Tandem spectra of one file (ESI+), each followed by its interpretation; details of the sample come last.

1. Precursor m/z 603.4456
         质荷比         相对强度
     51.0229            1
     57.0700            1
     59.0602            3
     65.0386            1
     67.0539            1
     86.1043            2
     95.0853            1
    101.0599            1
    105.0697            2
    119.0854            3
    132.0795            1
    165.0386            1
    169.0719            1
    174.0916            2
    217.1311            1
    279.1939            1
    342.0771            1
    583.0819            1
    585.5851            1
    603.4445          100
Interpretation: Small ions: 169.0719 C6H9N4O2+, 119.0854 C9H11+, 105.0697 C8H9+, 67.0539 C5H7+, 65.0386 C5H5+, 59.0602 C2H7N2+, 57.0700 C4H9+, 51.0229 C4H3+.

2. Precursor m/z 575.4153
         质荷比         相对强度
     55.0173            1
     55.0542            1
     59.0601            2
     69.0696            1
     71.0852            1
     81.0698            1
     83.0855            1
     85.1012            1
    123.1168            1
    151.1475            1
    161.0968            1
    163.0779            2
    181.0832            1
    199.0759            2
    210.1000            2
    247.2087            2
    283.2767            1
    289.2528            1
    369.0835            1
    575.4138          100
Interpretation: Small ions: 151.1475 C11H19+, 123.1168 C9H15+, 85.1012 C6H13+, 83.0855 C6H11+, 81.0698 C6H9+, 69.0696 C5H9+, 59.0601 C2H7N2+, 55.0173 C3H3O+.

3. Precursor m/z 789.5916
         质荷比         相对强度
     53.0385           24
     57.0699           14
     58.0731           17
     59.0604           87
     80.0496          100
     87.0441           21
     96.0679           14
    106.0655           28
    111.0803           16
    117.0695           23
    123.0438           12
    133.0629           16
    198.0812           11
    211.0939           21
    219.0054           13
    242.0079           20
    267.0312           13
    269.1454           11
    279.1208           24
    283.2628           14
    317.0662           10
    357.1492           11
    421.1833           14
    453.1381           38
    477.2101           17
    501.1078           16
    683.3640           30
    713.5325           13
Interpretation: Small ions: 117.0695 C9H9+, 111.0803 C7H11O+, 106.0655 C7H8N+, 87.0441 C4H7O2+, 80.0496 C5H6N+, 59.0604 C2H7N2+, 57.0699 C4H9+, 53.0385 C4H5+.
